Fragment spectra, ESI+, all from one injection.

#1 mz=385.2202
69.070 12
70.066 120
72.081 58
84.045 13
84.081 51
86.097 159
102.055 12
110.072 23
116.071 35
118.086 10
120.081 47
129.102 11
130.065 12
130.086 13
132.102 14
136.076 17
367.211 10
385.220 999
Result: By mass alone: 130.065 C9H8N+, 118.086 C5H12NO2+, 116.071 C5H10NO2+, 102.055 C4H8NO2+, 86.097 C5H12N+, 84.081 C5H10N+, 84.045 C4H6NO+, 72.081 C4H10N+, 70.066 C4H8N+, 69.070 C5H9+. Possible markers: 86.097 (leucine or isoleucine immonium), 84.081 (lysine or pipecolate immonium), 70.066 (proline immonium). It comes off at 2.6 min.

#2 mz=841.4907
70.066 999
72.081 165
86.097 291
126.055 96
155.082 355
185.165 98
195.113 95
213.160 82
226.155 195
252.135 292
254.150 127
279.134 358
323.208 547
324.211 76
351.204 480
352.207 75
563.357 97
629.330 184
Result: Ion C42H65N8O10+, likely [M+H]+ of C42H64N8O10; structure open. It comes off at 2.6 min.
Peak formulas, by exact mass: 70.066 C4H8N+; 72.081 C4H10N+; 86.097 C5H12N+; 126.055 C6H8NO2+; 155.082 C7H11N2O2+; 185.165 C10H21N2O+; 195.113 C10H15N2O2+; 213.160 C11H21N2O2+; 226.155 C11H20N3O2+; 252.135 C12H18N3O3+; 254.150 C12H20N3O3+

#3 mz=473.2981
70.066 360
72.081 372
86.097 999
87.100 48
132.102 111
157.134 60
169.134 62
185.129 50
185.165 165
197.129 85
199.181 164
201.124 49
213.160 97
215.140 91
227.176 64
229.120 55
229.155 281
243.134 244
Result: Ion C22H41N4O7+, likely [M+H]+ of C22H40N4O7; structure open. It comes off at 2.6 min.
Peak formulas, by exact mass: 70.066 C4H8N+; 72.081 C4H10N+; 86.097 C5H12N+; 132.102 C6H14NO2+; 157.134 C8H17N2O+; 169.134 C9H17N2O+; 185.129 C9H17N2O2+; 185.165 C10H21N2O+; 197.129 C10H17N2O2+; 199.181 C11H23N2O+; 201.124 C9H17N2O3+; 213.160 C11H21N2O2+; 215.140 C10H19N2O3+; 227.176 C12H23N2O2+; 229.155 C11H21N2O3+; 243.134 C11H19N2O4+

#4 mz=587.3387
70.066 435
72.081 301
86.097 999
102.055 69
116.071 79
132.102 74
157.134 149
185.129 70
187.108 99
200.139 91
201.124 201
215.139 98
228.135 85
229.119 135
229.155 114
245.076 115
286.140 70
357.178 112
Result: Tentative composition C26H47N6O9+. It comes off at 2.6 min.
Peak formulas, by exact mass: 70.066 C4H8N+; 72.081 C4H10N+; 86.097 C5H12N+; 102.055 C4H8NO2+; 116.071 C5H10NO2+; 132.102 C6H14NO2+; 157.134 C8H17N2O+; 185.129 C9H17N2O2+; 187.108 C8H15N2O3+; 200.139 C9H18N3O2+; 201.124 C9H17N2O3+; 215.139 C10H19N2O3+; 228.135 C10H18N3O3+; 229.155 C11H21N2O3+; 245.076 C9H13N2O6+; 286.140 C12H20N3O5+; 357.178 C15H25N4O6+

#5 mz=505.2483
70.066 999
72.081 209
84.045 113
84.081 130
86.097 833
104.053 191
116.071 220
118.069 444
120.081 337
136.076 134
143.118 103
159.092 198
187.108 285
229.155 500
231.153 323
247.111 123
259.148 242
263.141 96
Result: Ion C22H41N4O5S2+, likely [M+H]+ of C22H40N4O5S2; structure open. This scan alone may not settle the call. It comes off at 2.6 min.
Peak formulas, by exact mass: 70.066 C4H8N+; 72.081 C4H10N+; 84.045 C4H6NO+; 84.081 C5H10N+; 86.097 C5H12N+; 104.053 C4H10NS+; 116.071 C5H10NO2+; 118.069 C5H12NS+; 136.076 C8H10NO+; 143.118 C7H15N2O+; 159.092 C10H11N2+; 187.108 C8H15N2O3+; 229.155 C11H21N2O3+; 231.153 C11H23N2OS+

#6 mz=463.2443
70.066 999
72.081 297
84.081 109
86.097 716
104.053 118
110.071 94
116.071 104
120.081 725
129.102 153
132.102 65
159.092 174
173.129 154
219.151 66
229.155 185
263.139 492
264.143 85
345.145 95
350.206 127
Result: By mass alone: 159.092 C10H11N2+, 116.071 C5H10NO2+, 86.097 C5H12N+, 84.081 C5H10N+, 72.081 C4H10N+, 70.066 C4H8N+. Possible markers: 159.092 (tryptophan immonium), 86.097 (leucine or isoleucine immonium), 70.066 (proline immonium). Formula candidates: C24H35N2O7+ (score 0.18, explains 93%). It comes off at 2.6 min.

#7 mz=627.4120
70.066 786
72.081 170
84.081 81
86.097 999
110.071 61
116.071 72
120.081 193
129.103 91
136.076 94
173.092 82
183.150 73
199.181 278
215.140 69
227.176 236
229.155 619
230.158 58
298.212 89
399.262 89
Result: Tentative composition C30H55N6O8+. It comes off at 2.6 min.
Peak formulas, by exact mass: 70.066 C4H8N+; 72.081 C4H10N+; 84.081 C5H10N+; 86.097 C5H12N+; 110.071 C5H8N3+; 116.071 C5H10NO2+; 129.103 C6H13N2O+; 136.076 C8H10NO+; 173.092 C7H13N2O3+; 183.150 C10H19N2O+; 199.181 C11H23N2O+; 215.140 C10H19N2O3+; 227.176 C12H23N2O2+; 229.155 C11H21N2O3+; 298.212 C15H28N3O3+; 399.262 C19H35N4O5+

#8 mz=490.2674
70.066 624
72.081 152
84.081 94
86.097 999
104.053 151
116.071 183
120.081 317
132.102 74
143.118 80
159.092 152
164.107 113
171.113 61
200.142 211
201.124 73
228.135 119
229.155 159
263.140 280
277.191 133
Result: Ion C24H36N5O6+, likely [M+H]+ of C24H35N5O6; structure open. This scan alone may not settle the call. It comes off at 2.6 min.
Chance of each structure for C24H35N5O6 [M+H]+: CCC(C)C(NC(=O)C(N)CC(N)=O)C(=O)N1CCCC1C(=O)NC(Cc1ccccc1)C(=O)O (in silico) 0.14; not listed 0.86
Peak formulas, by exact mass: 70.066 C4H8N+; 72.081 C4H10N+; 84.081 C5H10N+; 86.097 C5H12N+; 116.071 C5H10NO2+; 132.102 C6H14NO2+; 143.118 C7H15N2O+; 159.092 C10H11N2+; 164.107 C10H14NO+; 171.113 C8H15N2O2+; 201.124 C9H17N2O3+; 228.135 C10H18N3O3+; 229.155 C11H21N2O3+; 263.140 C14H19N2O3+; 277.191 C16H25N2O2+

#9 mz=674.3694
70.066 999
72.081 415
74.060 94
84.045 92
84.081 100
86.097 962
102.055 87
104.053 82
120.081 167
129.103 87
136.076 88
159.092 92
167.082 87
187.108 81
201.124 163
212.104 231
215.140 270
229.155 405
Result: Tentative composition C29H52N7O11+. This scan alone may not settle the call. It comes off at 2.6 min.
Peak formulas, by exact mass: 70.066 C4H8N+; 72.081 C4H10N+; 74.060 C3H8NO+; 84.045 C4H6NO+; 84.081 C5H10N+; 86.097 C5H12N+; 102.055 C4H8NO2+; 129.103 C6H13N2O+; 136.076 C8H10NO+; 159.092 C10H11N2+; 167.082 C8H11N2O2+; 187.108 C8H15N2O3+; 201.124 C9H17N2O3+; 212.104 C9H14N3O3+; 215.140 C10H19N2O3+; 229.155 C11H21N2O3+

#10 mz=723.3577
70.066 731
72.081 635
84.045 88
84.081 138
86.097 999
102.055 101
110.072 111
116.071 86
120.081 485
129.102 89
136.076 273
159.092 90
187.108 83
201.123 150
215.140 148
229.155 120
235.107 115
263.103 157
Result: Tentative composition C33H51N6O12+. It comes off at 2.7 min.
Peak formulas, by exact mass: 70.066 C4H8N+; 72.081 C4H10N+; 84.045 C4H6NO+; 84.081 C5H10N+; 86.097 C5H12N+; 102.055 C4H8NO2+; 110.072 C5H8N3+; 116.071 C5H10NO2+; 129.102 C6H13N2O+; 136.076 C8H10NO+; 159.092 C10H11N2+; 187.108 C8H15N2O3+; 201.123 C9H17N2O3+; 215.140 C10H19N2O3+; 229.155 C11H21N2O3+; 235.107 C12H15N2O3+

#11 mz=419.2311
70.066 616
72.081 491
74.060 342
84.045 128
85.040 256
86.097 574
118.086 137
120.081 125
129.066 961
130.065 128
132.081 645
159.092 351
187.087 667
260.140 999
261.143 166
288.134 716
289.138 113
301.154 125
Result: Tentatively CCC(C)C(NC(=O)C(Cc1c[nH]c2ccccc12)NC(=O)C(N)C(C)O)C(=O)O or a related isomer (C21H30N4O5, [M+H]+). It comes off at 2.7 min.
Peak formulas, by exact mass: 70.066 C4H8N+; 72.081 C4H10N+; 74.060 C3H8NO+; 84.045 C4H6NO+; 85.040 C3H5N2O+; 86.097 C5H12N+; 118.086 C5H12NO2+; 129.066 C5H9N2O2+; 130.065 C9H8N+; 132.081 C9H10N+; 159.092 C10H11N2+; 187.087 C11H11N2O+; 260.140 C14H18N3O2+; 288.134 C15H18N3O3+; 301.154 C17H21N2O3+

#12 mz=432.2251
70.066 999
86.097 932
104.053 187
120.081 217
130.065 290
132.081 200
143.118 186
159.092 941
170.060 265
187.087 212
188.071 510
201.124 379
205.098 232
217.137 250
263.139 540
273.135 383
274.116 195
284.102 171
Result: Tentatively CCC(C)C(NC(=O)C(CC(N)=O)NC(=O)C(N)Cc1c[nH]c2ccccc12)C(=O)O or a related isomer (C21H29N5O5, [M+H]+). Class: Polypeptides. It comes off at 2.7 min.
Peak formulas, by exact mass: 70.066 C4H8N+; 86.097 C5H12N+; 130.065 C9H8N+; 132.081 C9H10N+; 143.118 C7H15N2O+; 159.092 C10H11N2+; 170.060 C11H8NO+; 187.087 C11H11N2O+; 188.071 C11H10NO2+; 201.124 C9H17N2O3+; 205.098 C11H13N2O2+; 263.139 C14H19N2O3+; 273.135 C14H17N4O2+; 274.116 C9H16N5O5+; 284.102 C15H14N3O3+

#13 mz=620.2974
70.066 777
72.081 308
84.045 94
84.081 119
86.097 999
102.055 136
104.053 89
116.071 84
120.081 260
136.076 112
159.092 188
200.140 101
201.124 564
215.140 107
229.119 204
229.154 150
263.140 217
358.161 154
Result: By mass alone: 116.071 C5H10NO2+, 102.055 C4H8NO2+, 86.097 C5H12N+, 84.081 C5H10N+, 84.045 C4H6NO+, 72.081 C4H10N+, 70.066 C4H8N+. Possible markers: 86.097 (leucine or isoleucine immonium), 70.066 (proline immonium). It comes off at 2.7 min.

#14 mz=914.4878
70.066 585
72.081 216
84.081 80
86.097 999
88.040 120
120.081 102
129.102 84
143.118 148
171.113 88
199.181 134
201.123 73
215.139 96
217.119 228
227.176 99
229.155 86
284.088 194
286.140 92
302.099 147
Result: Tentative composition C40H68N9O15+. This scan alone may not settle the call. It comes off at 2.7 min.
Peak formulas, by exact mass: 70.066 C4H8N+; 72.081 C4H10N+; 84.081 C5H10N+; 86.097 C5H12N+; 88.040 C3H6NO2+; 129.102 C6H13N2O+; 143.118 C7H15N2O+; 171.113 C8H15N2O2+; 199.181 C11H23N2O+; 201.123 C9H17N2O3+; 215.139 C10H19N2O3+; 227.176 C12H23N2O2+; 229.155 C11H21N2O3+

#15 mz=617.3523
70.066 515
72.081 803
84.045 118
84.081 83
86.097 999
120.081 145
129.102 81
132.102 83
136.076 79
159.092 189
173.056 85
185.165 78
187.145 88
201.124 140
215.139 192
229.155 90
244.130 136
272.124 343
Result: Tentative composition C27H49N6O10+. It comes off at 2.7 min.
Peak formulas, by exact mass: 70.066 C4H8N+; 72.081 C4H10N+; 84.045 C4H6NO+; 84.081 C5H10N+; 86.097 C5H12N+; 129.102 C6H13N2O+; 132.102 C6H14NO2+; 136.076 C8H10NO+; 159.092 C10H11N2+; 185.165 C10H21N2O+; 187.145 C9H19N2O2+; 201.124 C9H17N2O3+; 215.139 C10H19N2O3+; 229.155 C11H21N2O3+; 244.130 C10H18N3O4+; 272.124 C11H18N3O5+

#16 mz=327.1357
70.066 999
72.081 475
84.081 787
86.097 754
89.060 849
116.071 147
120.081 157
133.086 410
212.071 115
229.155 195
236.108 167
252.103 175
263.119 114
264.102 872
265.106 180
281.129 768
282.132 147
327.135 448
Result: Ion C18H19N2O4+, likely [M+H]+ of C18H18N2O4; structure open. It comes off at 2.7 min.
Chance of each structure for C18H18N2O4 [M+H]+: NC(CCCCN1C(=O)c2cccc3cccc(c23)C1=O)C(=O)O (in silico) 0.18; not listed 0.82
Peak formulas, by exact mass: 70.066 C4H8N+; 72.081 C4H10N+; 84.081 C5H10N+; 86.097 C5H12N+; 116.071 C5H10NO2+; 212.071 C13H10NO2+; 236.108 C16H14NO+ (loss of C2H5NO3); 252.103 C16H14NO2+ (loss of C2H5NO2); 263.119 C17H15N2O+ (loss of CH2O2 + H2O); 264.102 C17H14NO2+ (loss of CH5NO2); 281.129 C17H17N2O2+ (loss of CH2O2); 327.135 C18H19N2O4+ (precursor)

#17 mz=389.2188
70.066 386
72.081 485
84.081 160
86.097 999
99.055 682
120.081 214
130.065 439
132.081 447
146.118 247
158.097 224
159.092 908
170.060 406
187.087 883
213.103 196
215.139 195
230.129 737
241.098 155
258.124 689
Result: Tentatively CCC(C)C(NC(=O)C(Cc1c[nH]c2ccccc12)NC(=O)C(C)N)C(=O)O or a related isomer (C20H28N4O4, [M+H]+). It comes off at 2.7 min.
Peak formulas, by exact mass: 70.066 C4H8N+; 72.081 C4H10N+; 84.081 C5H10N+; 86.097 C5H12N+; 99.055 C4H7N2O+; 130.065 C9H8N+; 132.081 C9H10N+; 146.118 C7H16NO2+; 158.097 C11H12N+; 159.092 C10H11N2+; 170.060 C11H8NO+; 187.087 C11H11N2O+; 213.103 C13H13N2O+; 215.139 C10H19N2O3+; 230.129 C13H16N3O+; 241.098 C14H13N2O2+; 258.124 C14H16N3O2+

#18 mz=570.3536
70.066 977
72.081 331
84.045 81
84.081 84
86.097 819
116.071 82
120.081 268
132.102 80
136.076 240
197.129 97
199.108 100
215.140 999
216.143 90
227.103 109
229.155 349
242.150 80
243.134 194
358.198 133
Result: Tentative composition C27H48N5O8+. This scan alone may not settle the call. It comes off at 2.7 min.
Peak formulas, by exact mass: 70.066 C4H8N+; 72.081 C4H10N+; 84.045 C4H6NO+; 84.081 C5H10N+; 86.097 C5H12N+; 116.071 C5H10NO2+; 132.102 C6H14NO2+; 136.076 C8H10NO+; 197.129 C10H17N2O2+; 199.108 C9H15N2O3+; 215.140 C10H19N2O3+; 227.103 C10H15N2O4+; 229.155 C11H21N2O3+; 242.150 C11H20N3O3+; 243.134 C11H19N2O4+; 358.198 C16H28N3O6+

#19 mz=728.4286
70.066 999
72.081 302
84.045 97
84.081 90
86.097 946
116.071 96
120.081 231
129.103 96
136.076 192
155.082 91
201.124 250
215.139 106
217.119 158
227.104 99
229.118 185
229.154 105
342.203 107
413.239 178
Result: By mass alone: 116.071 C5H10NO2+, 86.097 C5H12N+, 84.081 C5H10N+, 84.045 C4H6NO+, 72.081 C4H10N+, 70.066 C4H8N+. Possible markers: 86.097 (leucine or isoleucine immonium), 70.066 (proline immonium). It comes off at 2.7 min.

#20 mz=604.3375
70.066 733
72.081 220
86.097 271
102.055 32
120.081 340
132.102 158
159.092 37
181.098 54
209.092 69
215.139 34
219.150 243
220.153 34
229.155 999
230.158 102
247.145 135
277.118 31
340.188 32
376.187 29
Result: Ion C30H46N5O8+, likely [M+H]+ of C30H45N5O8; structure open. It comes off at 2.7 min.
Peak formulas, by exact mass: 70.066 C4H8N+; 72.081 C4H10N+; 86.097 C5H12N+; 132.102 C6H14NO2+; 181.098 C9H13N2O2+; 209.092 C10H13N2O3+; 219.150 C13H19N2O+; 229.155 C11H21N2O3+; 247.145 C14H19N2O2+

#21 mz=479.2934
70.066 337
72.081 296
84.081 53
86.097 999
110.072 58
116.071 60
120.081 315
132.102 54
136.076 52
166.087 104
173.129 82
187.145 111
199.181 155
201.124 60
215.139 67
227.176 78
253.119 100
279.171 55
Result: By mass alone: 116.071 C5H10NO2+, 86.097 C5H12N+, 84.081 C5H10N+, 72.081 C4H10N+, 70.066 C4H8N+. Possible markers: 86.097 (leucine or isoleucine immonium), 70.066 (proline immonium). Formula candidates: C26H43N2O4S+ (score 0.28, explains 100%). It comes off at 2.7 min.

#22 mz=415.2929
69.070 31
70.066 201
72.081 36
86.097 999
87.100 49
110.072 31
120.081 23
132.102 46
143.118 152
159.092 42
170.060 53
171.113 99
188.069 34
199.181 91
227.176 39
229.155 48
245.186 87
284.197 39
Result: Tentatively CC(C)CC(NC(=O)C(CC(C)C)NC(=O)C(NC(=O)C(C)N)C(C)C)C(=O)O or a related isomer (C20H38N4O5, [M+H]+). It comes off at 2.7 min.
Peak formulas, by exact mass: 70.066 C4H8N+; 86.097 C5H12N+; 132.102 C6H14NO2+; 143.118 C7H15N2O+; 159.092 C10H11N2+; 170.060 C11H8NO+; 171.113 C8H15N2O2+; 199.181 C11H23N2O+; 229.155 C11H21N2O3+; 245.186 C12H25N2O3+

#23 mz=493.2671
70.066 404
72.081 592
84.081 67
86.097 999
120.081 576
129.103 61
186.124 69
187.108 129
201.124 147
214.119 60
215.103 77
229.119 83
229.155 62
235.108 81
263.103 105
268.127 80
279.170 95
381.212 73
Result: Ion C24H37N4O7+, likely [M+H]+ of C24H36N4O7; structure open. It comes off at 2.7 min.
Peak formulas, by exact mass: 70.066 C4H8N+; 72.081 C4H10N+; 84.081 C5H10N+; 86.097 C5H12N+; 129.103 C6H13N2O+; 186.124 C8H16N3O2+; 187.108 C8H15N2O3+; 201.124 C9H17N2O3+; 214.119 C9H16N3O3+; 215.103 C9H15N2O4+; 229.119 C10H17N2O4+; 229.155 C11H21N2O3+; 235.108 C12H15N2O3+; 263.103 C13H15N2O4+; 279.170 C15H23N2O3+; 381.212 C18H29N4O5+

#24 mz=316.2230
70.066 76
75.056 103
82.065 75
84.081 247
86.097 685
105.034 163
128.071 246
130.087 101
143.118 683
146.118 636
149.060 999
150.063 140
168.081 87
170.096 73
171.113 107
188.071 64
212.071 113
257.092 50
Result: Ion C15H30N3O4+, likely [M+H]+ of C15H29N3O4; structure open. This scan alone may not settle the call. It comes off at 2.7 min.
Peak formulas, by exact mass: 70.066 C4H8N+; 75.056 C2H7N2O+; 82.065 C5H8N+; 84.081 C5H10N+; 86.097 C5H12N+; 105.034 C7H5O+; 128.071 C6H10NO2+; 130.087 C6H12NO2+; 143.118 C7H15N2O+; 146.118 C7H16NO2+; 149.060 C9H9O2+; 168.081 C12H10N+; 170.096 C12H12N+; 171.113 C8H15N2O2+

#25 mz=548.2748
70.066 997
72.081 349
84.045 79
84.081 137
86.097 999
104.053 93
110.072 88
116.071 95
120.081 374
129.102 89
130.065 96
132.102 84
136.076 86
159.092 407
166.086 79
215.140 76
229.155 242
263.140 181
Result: By mass alone: 130.065 C9H8N+, 116.071 C5H10NO2+, 86.097 C5H12N+, 84.081 C5H10N+, 84.045 C4H6NO+, 72.081 C4H10N+, 70.066 C4H8N+. Possible markers: 86.097 (leucine or isoleucine immonium), 70.066 (proline immonium). It comes off at 2.7 min.

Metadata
Source: Mus musculus
Mass spectrometer: Q Exactive
This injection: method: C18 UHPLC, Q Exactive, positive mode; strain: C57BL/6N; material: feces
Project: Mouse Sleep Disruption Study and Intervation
